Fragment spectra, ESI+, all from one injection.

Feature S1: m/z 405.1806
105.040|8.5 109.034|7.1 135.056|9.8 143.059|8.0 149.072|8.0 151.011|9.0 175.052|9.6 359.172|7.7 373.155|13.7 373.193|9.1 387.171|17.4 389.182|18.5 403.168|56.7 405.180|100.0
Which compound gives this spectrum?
Tentative composition C24H25N2O4+. A better scan would help confirm this. tR 53 s.

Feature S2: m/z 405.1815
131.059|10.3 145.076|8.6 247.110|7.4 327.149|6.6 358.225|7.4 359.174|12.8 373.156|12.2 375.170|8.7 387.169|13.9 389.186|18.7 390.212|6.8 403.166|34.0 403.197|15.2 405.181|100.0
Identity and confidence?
Likely formula C24H24N2O4 ([M+H]+, ion C24H25N2O4+). tR 55 s.

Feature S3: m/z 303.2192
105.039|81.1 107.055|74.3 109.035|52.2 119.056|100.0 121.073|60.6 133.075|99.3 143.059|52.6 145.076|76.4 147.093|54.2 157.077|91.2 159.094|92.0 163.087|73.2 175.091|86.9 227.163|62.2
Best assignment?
No annotation. tR 55 s.

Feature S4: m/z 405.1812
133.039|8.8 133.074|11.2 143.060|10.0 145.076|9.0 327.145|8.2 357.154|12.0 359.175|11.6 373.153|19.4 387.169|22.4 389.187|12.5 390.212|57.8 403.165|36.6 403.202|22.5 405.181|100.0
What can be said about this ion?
Tentative composition C24H25N2O4+. A better scan would help confirm this. tR 56 s.

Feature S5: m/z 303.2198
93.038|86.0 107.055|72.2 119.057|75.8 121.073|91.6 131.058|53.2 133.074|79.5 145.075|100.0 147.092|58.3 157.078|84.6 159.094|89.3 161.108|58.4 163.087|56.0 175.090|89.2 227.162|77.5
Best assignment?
Not annotated. tR 56 s.

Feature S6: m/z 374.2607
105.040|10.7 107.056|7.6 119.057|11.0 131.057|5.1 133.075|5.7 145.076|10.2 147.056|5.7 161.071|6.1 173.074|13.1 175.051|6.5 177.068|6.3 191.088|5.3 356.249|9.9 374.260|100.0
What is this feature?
Precursor loses H2O to 356.249. tR 58 s.

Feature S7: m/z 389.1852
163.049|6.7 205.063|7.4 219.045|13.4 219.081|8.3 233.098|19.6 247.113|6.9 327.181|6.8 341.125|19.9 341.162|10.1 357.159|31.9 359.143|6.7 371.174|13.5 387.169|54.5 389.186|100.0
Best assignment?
Precursor loses H2O to 371.174, CH4O to 357.159. tR 58 s.

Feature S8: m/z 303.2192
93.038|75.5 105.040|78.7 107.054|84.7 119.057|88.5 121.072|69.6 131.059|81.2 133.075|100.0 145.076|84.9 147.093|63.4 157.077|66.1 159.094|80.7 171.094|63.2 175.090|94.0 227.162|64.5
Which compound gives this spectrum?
No confident match or formula. tR 59 s.

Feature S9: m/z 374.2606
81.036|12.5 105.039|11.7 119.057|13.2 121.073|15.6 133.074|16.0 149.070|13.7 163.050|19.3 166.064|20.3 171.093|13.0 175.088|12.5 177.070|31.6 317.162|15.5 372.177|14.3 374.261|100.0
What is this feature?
Unassigned. tR 59 s.

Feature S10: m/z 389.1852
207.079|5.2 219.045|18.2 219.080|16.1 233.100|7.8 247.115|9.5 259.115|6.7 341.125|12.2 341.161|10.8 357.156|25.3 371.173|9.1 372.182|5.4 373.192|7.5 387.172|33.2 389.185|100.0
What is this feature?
Precursor loses H2O to 371.173. tR 59 s.

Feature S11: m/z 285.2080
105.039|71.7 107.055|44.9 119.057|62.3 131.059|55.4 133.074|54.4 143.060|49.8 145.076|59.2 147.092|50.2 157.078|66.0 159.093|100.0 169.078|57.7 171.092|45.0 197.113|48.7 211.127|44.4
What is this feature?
Small ions: 171.092 C11H11N2+. tR 60 s.

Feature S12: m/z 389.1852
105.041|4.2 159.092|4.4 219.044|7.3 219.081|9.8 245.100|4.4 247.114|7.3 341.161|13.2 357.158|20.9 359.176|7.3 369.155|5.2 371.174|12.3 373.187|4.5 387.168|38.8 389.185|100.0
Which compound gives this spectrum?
Precursor loses H2O to 371.174, CH4O to 357.158. tR 61 s.

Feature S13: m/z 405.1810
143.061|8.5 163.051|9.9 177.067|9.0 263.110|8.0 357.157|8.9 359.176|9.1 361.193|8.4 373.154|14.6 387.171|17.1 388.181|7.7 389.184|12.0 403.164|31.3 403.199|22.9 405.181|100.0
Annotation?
Tentative composition C24H25N2O4+. A better scan would help confirm this. tR 61 s.

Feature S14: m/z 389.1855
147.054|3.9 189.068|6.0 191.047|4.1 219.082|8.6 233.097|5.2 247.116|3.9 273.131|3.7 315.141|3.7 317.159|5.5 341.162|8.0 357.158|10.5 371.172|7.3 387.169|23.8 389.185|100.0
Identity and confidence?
Precursor loses CH4O to 357.158. tR 62 s.

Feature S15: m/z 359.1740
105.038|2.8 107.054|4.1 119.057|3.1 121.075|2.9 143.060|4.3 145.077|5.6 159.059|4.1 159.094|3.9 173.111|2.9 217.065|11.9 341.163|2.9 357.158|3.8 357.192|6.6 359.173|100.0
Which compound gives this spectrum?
Precursor loses H2O to 341.163. tR 63 s.

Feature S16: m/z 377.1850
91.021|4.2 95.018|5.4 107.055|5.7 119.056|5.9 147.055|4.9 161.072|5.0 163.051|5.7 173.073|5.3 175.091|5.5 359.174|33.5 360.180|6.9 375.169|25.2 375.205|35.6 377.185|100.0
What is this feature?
Precursor loses H2O to 359.174. tR 64 s.

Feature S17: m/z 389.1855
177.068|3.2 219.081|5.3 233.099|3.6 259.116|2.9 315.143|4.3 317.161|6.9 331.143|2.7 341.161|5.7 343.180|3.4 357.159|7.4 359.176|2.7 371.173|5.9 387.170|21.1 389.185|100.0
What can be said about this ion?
Precursor loses H2O to 371.173, CH4O to 357.159, CH2O2 to 343.180. tR 64 s.

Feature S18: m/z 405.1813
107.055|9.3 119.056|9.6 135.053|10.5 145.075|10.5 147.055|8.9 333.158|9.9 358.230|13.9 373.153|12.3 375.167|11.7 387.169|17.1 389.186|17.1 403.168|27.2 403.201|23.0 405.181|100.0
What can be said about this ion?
Tentative composition C24H25N2O4+. A better scan would help confirm this. tR 65 s.

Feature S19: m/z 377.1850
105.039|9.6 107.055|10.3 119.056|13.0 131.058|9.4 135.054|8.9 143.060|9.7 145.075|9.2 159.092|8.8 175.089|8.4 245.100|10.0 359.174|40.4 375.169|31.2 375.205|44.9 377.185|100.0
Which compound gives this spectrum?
Precursor loses H2O to 359.174. tR 66 s.

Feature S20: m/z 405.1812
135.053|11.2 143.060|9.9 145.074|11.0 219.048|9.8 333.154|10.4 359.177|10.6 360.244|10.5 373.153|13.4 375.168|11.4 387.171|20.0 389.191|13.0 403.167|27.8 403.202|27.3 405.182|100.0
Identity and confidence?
Tentative composition C24H25N2O4+. A better scan would help confirm this. tR 66 s.

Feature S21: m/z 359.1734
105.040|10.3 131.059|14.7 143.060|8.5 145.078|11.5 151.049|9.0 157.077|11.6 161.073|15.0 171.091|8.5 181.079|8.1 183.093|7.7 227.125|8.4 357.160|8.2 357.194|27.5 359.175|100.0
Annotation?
Small ions: 171.091 C11H11N2+. tR 67 s.

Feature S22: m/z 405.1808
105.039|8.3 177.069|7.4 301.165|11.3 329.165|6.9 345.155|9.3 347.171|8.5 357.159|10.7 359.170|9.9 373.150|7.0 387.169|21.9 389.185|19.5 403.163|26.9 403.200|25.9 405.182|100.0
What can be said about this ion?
Precursor loses H2O to 387.169. tR 68 s.

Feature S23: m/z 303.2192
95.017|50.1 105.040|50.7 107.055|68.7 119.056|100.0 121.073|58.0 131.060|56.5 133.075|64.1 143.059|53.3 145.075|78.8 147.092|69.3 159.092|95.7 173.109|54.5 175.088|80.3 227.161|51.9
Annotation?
Unknown. tR 69 s.

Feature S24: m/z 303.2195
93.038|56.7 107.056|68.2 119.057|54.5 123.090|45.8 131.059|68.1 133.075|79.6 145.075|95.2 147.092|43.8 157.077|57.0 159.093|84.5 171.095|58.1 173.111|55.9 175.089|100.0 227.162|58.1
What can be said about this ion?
No annotation. tR 71 s.

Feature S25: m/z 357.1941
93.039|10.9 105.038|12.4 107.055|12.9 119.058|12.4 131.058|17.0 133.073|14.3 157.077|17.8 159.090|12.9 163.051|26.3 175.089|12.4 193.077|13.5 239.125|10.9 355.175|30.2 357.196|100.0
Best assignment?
No confident match or formula. tR 73 s.

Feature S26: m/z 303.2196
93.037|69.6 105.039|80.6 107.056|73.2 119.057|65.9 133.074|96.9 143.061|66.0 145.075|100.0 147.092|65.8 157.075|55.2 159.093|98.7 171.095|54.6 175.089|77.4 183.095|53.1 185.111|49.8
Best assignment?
No confident match or formula. tR 73 s.

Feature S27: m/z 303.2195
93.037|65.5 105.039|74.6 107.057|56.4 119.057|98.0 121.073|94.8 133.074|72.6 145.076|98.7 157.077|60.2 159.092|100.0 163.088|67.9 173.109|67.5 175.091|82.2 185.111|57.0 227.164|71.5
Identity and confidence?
Unassigned. tR 75 s.

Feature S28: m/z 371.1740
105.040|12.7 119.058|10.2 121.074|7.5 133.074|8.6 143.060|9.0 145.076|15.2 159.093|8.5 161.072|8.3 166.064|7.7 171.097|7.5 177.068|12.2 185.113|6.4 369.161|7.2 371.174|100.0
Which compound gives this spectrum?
Unknown. tR 76 s.

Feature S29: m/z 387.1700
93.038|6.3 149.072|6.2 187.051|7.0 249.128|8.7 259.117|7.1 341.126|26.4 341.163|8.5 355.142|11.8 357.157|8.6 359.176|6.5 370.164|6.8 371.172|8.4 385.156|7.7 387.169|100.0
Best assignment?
Precursor loses CH2O2 to 341.163. tR 77 s.

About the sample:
Organism or sample type: Sarcophyton trocheliophorum
MS platform: maXis
Preparation in this study: Dried coral extracted with dichloromethane-methanol (1:1); reverse phase C18 LC, ESI positive, maXis QTOF; technical replicates and duplicate injections; internal standard added.
Latitude and longitude as deposited: 7.54 N, 134.47 E
Extract: dichloromethane-methanol (1:1)
Method: C18 reverse phase, ESI positive, maXis
Material: soft coral crude extract
Setting: West Channel
Title: Sarcophyton coral samples from Palau
